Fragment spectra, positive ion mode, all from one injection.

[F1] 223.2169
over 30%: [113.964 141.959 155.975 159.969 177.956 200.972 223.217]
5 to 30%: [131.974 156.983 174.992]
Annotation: Tentative composition C14H27N2+. Another ion of the same compound would help confirm this. Some main peaks are unassigned, so the spectrum may be mixed. Elutes at 210 s.

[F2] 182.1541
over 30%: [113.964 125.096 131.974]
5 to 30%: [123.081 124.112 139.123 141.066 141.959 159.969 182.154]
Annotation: Likely formula C11H19NO ([M+H]+, ion C11H20NO+). Some main peaks are unassigned, so the spectrum may be mixed. Elutes at 212 s.

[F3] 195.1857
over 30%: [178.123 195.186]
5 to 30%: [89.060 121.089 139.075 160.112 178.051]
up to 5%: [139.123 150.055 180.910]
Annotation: No confident formula. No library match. Elutes at 212 s.

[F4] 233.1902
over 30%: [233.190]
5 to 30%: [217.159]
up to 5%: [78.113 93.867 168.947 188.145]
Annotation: Tentative composition C16H25O+. Elutes at 212 s.
Possible structures for C16H24O [M+H]+ (probability): C=C1CCCC2(C)C1CCC2C(C)C=CC=O (9%); 1-(2,6,6-Trimethyl-2-cyclohexen-1-yl)-1,6-heptadien-3-one, C=CCCC(=O)C=CC1C(C)=CCCC1(C)C (5%); 4-[(4-tert-butylphenyl)methyl]oxane, CC(C)(C)c1ccc(CC2CCOCC2)cc1 (4%); other (82%)
Assigned peaks: 233.190 = C16H25O+ (precursor); 217.159 = C15H21O+ (CH4 lost)

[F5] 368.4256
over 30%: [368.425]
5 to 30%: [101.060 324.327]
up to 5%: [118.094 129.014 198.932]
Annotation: Tentative composition C25H54N+. Elutes at 213 s.

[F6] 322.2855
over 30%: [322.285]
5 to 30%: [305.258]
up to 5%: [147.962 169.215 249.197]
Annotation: Likely formula C19H35N3O ([M+H]+, ion C19H36N3O+). Elutes at 213 s.
Possible structures for C19H35N3O [M+H]+ (probability): CC(C)CN1CCC(CNC(=O)C2CC3CCCC(C2)C3N)C1 (14%); CC(C)CN1CCCC1CNC(=O)C1CC2CCCC(C1)C2N (4%); CC(C)CN1CCC(NC(=O)C2CC3CCCC(C2)C3N)CC1 (4%); other (78%)
Assigned peaks: 322.285 = C19H36N3O+ (precursor); 305.258 = C19H33N2O+ (NH3 lost); 249.197 = C15H25N2O+ (C4H11N lost)

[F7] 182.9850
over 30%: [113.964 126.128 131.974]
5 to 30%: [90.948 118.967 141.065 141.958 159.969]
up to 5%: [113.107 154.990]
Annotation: Likely inorganic or metal-containing ion. Elutes at 229 s.

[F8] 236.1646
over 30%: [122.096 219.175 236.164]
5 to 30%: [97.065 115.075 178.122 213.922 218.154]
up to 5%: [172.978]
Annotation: Likely formula C14H21NO2 ([M+H]+, ion C14H22NO2+). Elutes at 229 s.
Assigned peaks: 236.164 = C14H22NO2+ (precursor); 218.154 = C14H20NO+ (H2O lost); 178.122 = C11H16NO+ (C3H6O lost); 122.096 = C8H12N+ (C6H10O2 lost); 115.075 = C6H11O2+ (C8H11N lost); 97.065 = C6H9O+ (C8H13NO lost)

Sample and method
MS platform: Q Exactive
Study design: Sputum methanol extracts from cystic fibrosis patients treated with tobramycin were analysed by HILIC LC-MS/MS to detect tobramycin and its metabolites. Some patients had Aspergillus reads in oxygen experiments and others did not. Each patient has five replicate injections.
Run type: blank
Method: HILIC positive DDA Q Exactive
Title: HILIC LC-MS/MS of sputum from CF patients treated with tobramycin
Keywords: Cystic fibrosis, HILIC, Sputum
MassIVE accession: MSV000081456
